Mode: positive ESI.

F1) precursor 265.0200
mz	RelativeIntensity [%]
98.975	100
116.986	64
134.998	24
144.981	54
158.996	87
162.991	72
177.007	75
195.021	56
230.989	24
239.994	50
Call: Reads as metal adduct ion. Estimated probability 0.58. RT = 0.2 min

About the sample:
Organism or sample type: Homo sapiens
Instrument: Q Exactive
Preparation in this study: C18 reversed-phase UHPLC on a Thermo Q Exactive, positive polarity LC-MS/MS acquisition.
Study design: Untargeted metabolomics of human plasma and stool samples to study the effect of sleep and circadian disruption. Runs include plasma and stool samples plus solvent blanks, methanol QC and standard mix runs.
Method: C18 RP-UHPLC, positive mode, Q Exactive
Material: blood plasma
Data set: ONR HumanStudy
